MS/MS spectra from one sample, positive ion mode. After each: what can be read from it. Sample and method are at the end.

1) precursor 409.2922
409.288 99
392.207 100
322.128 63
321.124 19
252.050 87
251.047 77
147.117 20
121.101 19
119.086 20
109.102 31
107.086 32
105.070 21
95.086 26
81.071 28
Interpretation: By mass alone: 147.117 C11H15+, 121.101 C9H13+, 119.086 C9H11+, 109.102 C8H13+, 107.086 C8H11+, 105.070 C8H9+, 95.086 C7H11+, 81.071 C6H9+. No formula scored well. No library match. tR 628 s.

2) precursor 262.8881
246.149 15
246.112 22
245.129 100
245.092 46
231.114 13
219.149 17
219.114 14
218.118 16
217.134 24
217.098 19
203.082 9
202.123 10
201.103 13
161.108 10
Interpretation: No formula scored well. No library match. tR 37 s.

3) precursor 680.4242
607.389 10
600.468 18
583.441 27
551.331 10
495.266 22
439.203 9
301.274 7 C18H37O3+
257.247 12
177.112 21 C8H17O4+
133.086 57
117.091 7 C6H13O2+
89.060 100 C4H9O2+
87.045 7 C4H7O2+
85.102 18 C6H13+
Interpretation: [M+NH4]+ of C30H62O13S; a weak lead is CCCCCCCCCCCCOCCOCCOCCOCCOCCOCCOCCOCCOCCOS(=O)(=O)O or something close to it. Class: Organic sulfuric acids and derivatives. Estimated probability 0.59. tR 729 s.
Candidates for C30H62O13S [M+NH4]+, with the chance of each: 0.59 CCCCCCCCCCCCOCCOCCOCCOCCOCCOCCOCCOCCOCCOS(=O)(=O)O; 0.41 not listed

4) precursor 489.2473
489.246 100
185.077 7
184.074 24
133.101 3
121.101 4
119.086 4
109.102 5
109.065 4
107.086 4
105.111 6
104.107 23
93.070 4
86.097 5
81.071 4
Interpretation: By mass alone: 121.101 C9H13+, 119.086 C9H11+, 109.102 C8H13+, 109.065 C7H9O+, 107.086 C8H11+, 104.107 C5H14NO+, 93.070 C7H9+, 86.097 C5H12N+, 81.071 C6H9+. Possible markers: 104.107 (choline). No formula scored well. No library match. tR 530 s.

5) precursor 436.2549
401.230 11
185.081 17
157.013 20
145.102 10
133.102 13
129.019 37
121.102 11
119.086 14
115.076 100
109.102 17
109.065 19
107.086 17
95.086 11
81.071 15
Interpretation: By mass alone: 129.019 C5H5O4+, 121.102 C9H13+, 119.086 C9H11+, 115.076 C6H11O2+, 109.102 C8H13+, 109.065 C7H9O+, 107.086 C8H11+, 95.086 C7H11+, 81.071 C6H9+. No formula scored well. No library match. tR 597 s.

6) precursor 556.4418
539.418 7 C28H59O9+ (loss of NH3)
371.228 4 C16H35O9+ (loss of C12H27N)
257.248 6 C16H33O2+
177.112 17 C8H17O4+
133.086 49
117.091 5 C6H13O2+
89.060 100 C4H9O2+
87.045 5 C4H7O2+
85.102 14 C6H13+
Interpretation: [M+NH4]+ of C28H58O9; a weak lead is Octaethylene glycol monododecyl ether, CCCCCCCCCCCCOCCOCCOCCOCCOCCOCCOCCOCCO or something close to it. Class: Organooxygen compounds. Estimated probability 0.53. tR 724 s.
Candidates for C28H58O9 [M+NH4]+, with the chance of each: 0.38 Octaethylene glycol monododecyl ether, CCCCCCCCCCCCOCCOCCOCCOCCOCCOCCOCCOCCO; 0.62 not listed

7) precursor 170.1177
170.118 91 C9H16NO2+ precursor
152.107 100 C9H14NO+ (loss of H2O)
152.071 37
128.071 71 C6H10NO2+ (loss of C3H6)
124.112 14 C8H14N+ (loss of CH2O2)
124.076 16 C7H10NO+ (loss of C2H6O)
111.044 33 C6H7O2+ (loss of C3H9N)
110.097 6 C7H12N+ (loss of C2H4O2)
110.060 26 C6H8NO+ (loss of C3H8O)
100.076 8 C5H10NO+ (loss of C4H6O)
86.061 8 C4H8NO+ (loss of C5H8O)
84.045 13 C4H6NO+ (loss of C5H10O)
83.050 20 C5H7O+ (loss of C4H9NO)
82.066 13 C5H8N+ (loss of C4H8O2)
Interpretation: Likely formula C9H15NO2 ([M+H]+, ion C9H16NO2+). Estimated probability 0.86. tR 57 s.

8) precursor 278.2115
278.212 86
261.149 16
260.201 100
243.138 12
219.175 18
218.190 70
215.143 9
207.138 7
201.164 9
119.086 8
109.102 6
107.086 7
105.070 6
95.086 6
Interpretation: The ion is C17H28NO2+. tR 500 s.

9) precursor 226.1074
226.107 100 C11H16NO4+ precursor
209.081 13 C11H13O4+ (loss of NH3)
208.170 7
208.097 94 C11H14NO3+ (loss of H2O)
208.061 6
190.086 6
180.102 31
166.086 16 C9H12NO2+ (loss of C2H4O2)
162.091 7 C10H12NO+ (loss of CH2O2 + H2O)
138.091 13 C8H12NO+ (loss of C3H4O3)
137.060 66 C8H9O2+ (loss of C3H7NO2)
124.076 7 C7H10NO+ (loss of C4H6O3)
84.081 19 C5H10N+ (loss of C6H6O4)
81.070 7 C6H9+ (loss of C5H7NO4)
Interpretation: Likely formula C11H15NO4 ([M+H]+, ion C11H16NO4+). Estimated probability 0.88. tR 189 s.

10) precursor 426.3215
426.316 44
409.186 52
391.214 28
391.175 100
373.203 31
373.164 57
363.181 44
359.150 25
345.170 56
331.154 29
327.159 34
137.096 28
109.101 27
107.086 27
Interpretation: By mass alone: 137.096 C9H13O+, 109.101 C8H13+, 107.086 C8H11+. No formula scored well. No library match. tR 430 s.

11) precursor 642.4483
642.450 100 C37H60N3O6+ precursor
624.438 49 C37H58N3O5+ (loss of H2O)
606.426 13
290.212 10 C18H28NO2+
272.201 18 C18H26NO+
166.123 10 C10H16NO+
164.144 17 C11H18N+
150.128 15 C10H16N+
133.101 11
121.102 11 C9H13+
119.086 10 C9H11+
107.086 13 C8H11+
95.086 10 C7H11+
95.050 10 C6H7O+
Interpretation: Tentative composition C37H60N3O6+. Estimated probability 0.54. tR 538 s.

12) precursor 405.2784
405.281 89 C28H37O2+ precursor
387.268 32 C28H35O+ (loss of H2O)
209.133 13 C16H17+ (loss of C12H20O2)
161.133 14 C12H17+
157.101 14 C12H13+
149.024 100
129.019 28
127.112 17 C8H15O+
123.117 21 C9H15+
109.102 31 C8H13+
107.086 20 C8H11+
105.070 21 C8H9+
95.086 27 C7H11+
81.071 27 C6H9+
Interpretation: Tentative composition C28H37O2+. Estimated probability 0.56. tR 673 s.

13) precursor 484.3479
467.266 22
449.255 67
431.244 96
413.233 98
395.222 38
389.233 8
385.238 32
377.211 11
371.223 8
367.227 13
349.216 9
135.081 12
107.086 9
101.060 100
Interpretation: Likely formula C23H46O9 ([M+NH4]+, ion C23H50NO9+). Much of the strong signal is not assigned to this ion. tR 530 s.

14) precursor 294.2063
294.207 100 C17H28NO3+ precursor
277.119 3
276.192 5
276.119 4
248.090 2
234.150 2 C14H20NO2+ (loss of C3H8O)
181.050 2
135.044 2 C8H7O2+ (loss of C9H21NO)
124.113 3 C8H14N+ (loss of C9H14O3)
113.060 2 C6H9O2+ (loss of C11H19NO)
111.044 3 C6H7O2+ (loss of C11H21NO)
97.029 2 C5H5O2+ (loss of C12H23NO)
85.029 2 C4H5O2+
83.050 2 C5H7O+
Interpretation: Tentative composition C17H28NO3+. Estimated probability 0.72. tR 42 s.

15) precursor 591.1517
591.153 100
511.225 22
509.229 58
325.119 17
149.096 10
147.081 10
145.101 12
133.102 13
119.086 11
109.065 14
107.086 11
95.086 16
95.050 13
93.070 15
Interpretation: By mass alone: 149.096 C10H13O+, 119.086 C9H11+, 109.065 C7H9O+, 107.086 C8H11+, 95.086 C7H11+, 95.050 C6H7O+, 93.070 C7H9+. No formula scored well. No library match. tR 590 s.

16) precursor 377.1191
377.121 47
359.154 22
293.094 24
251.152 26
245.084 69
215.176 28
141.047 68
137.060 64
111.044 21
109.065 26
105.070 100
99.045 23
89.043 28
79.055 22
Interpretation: By mass alone: 111.044 C6H7O2+, 109.065 C7H9O+, 105.070 C8H9+, 99.045 C5H7O2+, 79.055 C6H7+. No formula scored well. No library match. tR 286 s.

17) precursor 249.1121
249.113 100 C14H17O4+ precursor
231.138 34
218.093 14
203.143 28
189.127 24
189.091 26 C12H13O2+ (loss of C2H4O2)
175.076 19 C11H11O2+ (loss of C3H6O2)
161.096 15 C11H13O+ (loss of C3H4O3)
147.081 21 C10H11O+ (loss of C4H6O3)
143.085 12 C11H11+ (loss of C3H6O4)
119.086 15 C9H11+ (loss of C5H6O4)
109.065 25 C7H9O+ (loss of C7H8O3)
107.086 13 C8H11+ (loss of C6H6O4)
95.050 14 C6H7O+ (loss of C8H10O3)
Interpretation: The ion is C14H17O4+. Estimated probability 0.99. tR 501 s.

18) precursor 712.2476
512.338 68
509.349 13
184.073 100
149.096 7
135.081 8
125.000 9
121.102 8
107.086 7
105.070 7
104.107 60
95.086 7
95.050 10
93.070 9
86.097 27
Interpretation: By mass alone: 149.096 C10H13O+, 135.081 C9H11O+, 121.102 C9H13+, 107.086 C8H11+, 105.070 C8H9+, 104.107 C5H14NO+, 95.086 C7H11+, 95.050 C6H7O+, 93.070 C7H9+, 86.097 C5H12N+. Possible markers: 104.107 (choline). No formula scored well. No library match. tR 570 s.

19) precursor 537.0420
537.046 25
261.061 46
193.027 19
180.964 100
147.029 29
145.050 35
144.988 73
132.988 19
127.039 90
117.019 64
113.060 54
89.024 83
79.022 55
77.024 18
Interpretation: By mass alone: 127.039 C6H7O3+, 117.019 C4H5O4+, 113.060 C6H9O2+, 89.024 C3H5O3+, 77.024 C2H5O3+. No formula scored well. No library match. tR 372 s.

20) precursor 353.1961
336.189 26
336.152 28
335.149 26
318.142 28
317.175 26 C19H25O4+ (loss of 2 H2O)
289.180 25
271.170 26 C18H23O2+ (loss of CH6O4)
157.086 80 C8H13O3+ (loss of C11H16O3)
139.075 100 C8H11O2+
111.081 42 C7H11O+
107.086 26 C8H11+
95.086 29 C7H11+
95.050 24 C6H7O+
93.070 36 C7H9+
Interpretation: Likely formula C19H28O6 ([M+H]+, ion C19H29O6+). Estimated probability 0.83. tR 419 s.

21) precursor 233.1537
233.154 100 C15H21O2+ precursor
215.142 22
215.107 59
187.112 23 C13H15O+ (loss of C2H6O)
175.112 16 C12H15O+ (loss of C3H6O)
175.076 15 C11H11O2+ (loss of C4H10)
173.133 17 C13H17+ (loss of C2H4O2)
173.096 31 C12H13O+ (loss of C3H8O)
159.117 15 C12H15+ (loss of C3H6O2)
159.081 14 C11H11O+ (loss of C4H10O)
145.101 21
131.086 14 C10H11+ (loss of C5H10O2)
121.065 18 C8H9O+ (loss of C7H12O)
95.050 14 C6H7O+ (loss of C9H14O)
Interpretation: The ion is C15H21O2+. Estimated probability 1.00. tR 472 s.

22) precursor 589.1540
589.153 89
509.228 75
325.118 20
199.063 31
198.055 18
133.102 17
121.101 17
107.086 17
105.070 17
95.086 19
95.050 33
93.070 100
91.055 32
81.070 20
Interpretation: By mass alone: 121.101 C9H13+, 107.086 C8H11+, 105.070 C8H9+, 95.086 C7H11+, 95.050 C6H7O+, 93.070 C7H9+, 91.055 C7H7+, 81.070 C6H9+. Possible markers: 91.055 (benzyl or tropylium). No formula scored well. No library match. tR 590 s.

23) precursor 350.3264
333.300 17 C19H41O4+ (loss of NH3)
151.097 70 C6H15O4+ (loss of C13H29N)
133.086 27
89.060 100
85.102 18 C6H13+
Interpretation: [M+NH4]+ of C19H40O4; a weak lead is 2-[2-(2-tridecoxyethoxy)ethoxy]ethanol, CCCCCCCCCCCCCOCCOCCOCCO or something close to it. Class: Organooxygen compounds. Estimated probability 0.56. tR 725 s.
Candidates for C19H40O4 [M+NH4]+, with the chance of each: 0.56 2-[2-(2-tridecoxyethoxy)ethoxy]ethanol, CCCCCCCCCCCCCOCCOCCOCCO; 0.07 2-[2-[2-(11-methyldodecoxy)ethoxy]ethoxy]ethanol, CC(C)CCCCCCCCCCOCCOCCOCCO; 0.37 not listed

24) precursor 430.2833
333.300 57 C19H41O4+ (loss of H3NO3S)
311.294 32
151.097 84 C6H15O4+
133.086 30
107.071 5 C4H11O3+
89.060 100 C4H9O2+
85.102 15 C6H13+
Interpretation: Likely 2-[2-(2-tridecoxyethoxy)ethoxy]ethyl hydrogen sulfate, CCCCCCCCCCCCCOCCOCCOCCOS(=O)(=O)O or a close isomer (C19H40O7S, [M+NH4]+). Class: Organic sulfuric acids and derivatives. Estimated probability 0.73. tR 723 s.
Candidates for C19H40O7S [M+NH4]+, with the chance of each: 0.73 2-[2-(2-tridecoxyethoxy)ethoxy]ethyl hydrogen sulfate, CCCCCCCCCCCCCOCCOCCOCCOS(=O)(=O)O; 0.27 not listed

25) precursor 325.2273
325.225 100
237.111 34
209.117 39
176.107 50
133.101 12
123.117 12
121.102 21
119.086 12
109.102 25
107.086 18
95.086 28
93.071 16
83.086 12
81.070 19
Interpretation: By mass alone: 123.117 C9H15+, 121.102 C9H13+, 119.086 C9H11+, 109.102 C8H13+, 107.086 C8H11+, 95.086 C7H11+, 93.071 C7H9+, 83.086 C6H11+, 81.070 C6H9+. No formula scored well. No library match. tR 628 s.

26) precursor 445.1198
359.029 100
342.999 16
341.018 12
225.043 16 C11H10KN2O+
167.055 41
149.045 22 C5H9O5+
149.024 19 C8H5O3+
133.102 11
121.102 13 C9H13+
107.086 13 C8H11+
95.086 18 C7H11+
91.058 89 C4H11S+
83.086 16 C6H11+
81.071 13 C6H9+
Interpretation: Tentative composition C20H26KN2O5S+. Class: Carboxylic acids and derivatives. Estimated probability 0.90. tR 685 s.

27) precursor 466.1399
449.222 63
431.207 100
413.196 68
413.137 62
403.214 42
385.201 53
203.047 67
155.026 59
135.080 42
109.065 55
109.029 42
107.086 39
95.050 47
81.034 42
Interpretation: By mass alone: 109.065 C7H9O+, 109.029 C6H5O2+, 107.086 C8H11+, 95.050 C6H7O+, 81.034 C5H5O+. No formula scored well. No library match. tR 463 s.

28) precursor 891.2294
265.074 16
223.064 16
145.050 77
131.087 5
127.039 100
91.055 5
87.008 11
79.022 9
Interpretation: By mass alone: 127.039 C6H7O3+, 87.008 C3H3O3+. No formula scored well. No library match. tR 507 s.

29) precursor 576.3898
576.395 49 C33H54NO7+ precursor
165.091 15 C10H13O2+
159.117 15 C12H15+
157.101 14 C12H13+
145.102 17
121.102 20 C9H13+
119.086 18 C9H11+
110.097 100 C7H12N+
109.065 18 C7H9O+
107.086 16 C8H11+
105.070 17 C8H9+
97.065 13 C6H9O+
93.071 17 C7H9+
81.071 19 C6H9+
Interpretation: Tentative composition C33H54NO7+. Estimated probability 0.59. tR 553 s.

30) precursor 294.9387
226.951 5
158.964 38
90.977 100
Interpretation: Likely inorganic or metal-containing ion. Estimated probability 0.80. tR 744 s.

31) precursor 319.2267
301.180 100
283.170 42
273.185 52 C18H25O2+ (loss of C2H6O)
245.154 41 C16H21O2+ (loss of C4H10O)
221.153 54
161.096 41 C11H13O+ (loss of C9H18O2)
159.117 50 C12H15+ (loss of C8H16O3)
145.101 42
133.101 45
121.102 51 C9H13+ (loss of C11H18O3)
109.102 56 C8H13+
107.086 50 C8H11+
95.086 46 C7H11+
81.070 42 C6H9+
Interpretation: Likely formula C20H30O3 ([M+H]+, ion C20H31O3+). Estimated probability 0.83. tR 570 s.
Candidates for C20H30O3 [M+H]+, with the chance of each: 0.06 C=CC1(C)C=C2CCC3C(C)(C(=O)O)CCCC3(C)C2CC1O; 0.06 Steviol, C=C1CC23CCC4C(C)(C(=O)O)CCCC4(C)C2CCC1(O)C3; 0.05 (Ent-7alpha)-7-Hydroxy-8(14),15-pimaradien-19-oic acid, C=CC1(C)C=C2C(O)CC3C(C)(C(=O)O)CCCC3(C)C2CC1; 0.04 CC1=CC(=O)C(=O)C(C)CC(CO)C(C)CC2C=C(C)C2CC1; 0.79 not listed

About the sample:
Source given for the study: environmental samples
Acquired on: Q Exactive
Preparation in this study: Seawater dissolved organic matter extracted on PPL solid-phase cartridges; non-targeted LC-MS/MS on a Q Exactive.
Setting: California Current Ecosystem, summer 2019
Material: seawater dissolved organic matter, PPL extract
Extract: PPL solid-phase extraction
Study: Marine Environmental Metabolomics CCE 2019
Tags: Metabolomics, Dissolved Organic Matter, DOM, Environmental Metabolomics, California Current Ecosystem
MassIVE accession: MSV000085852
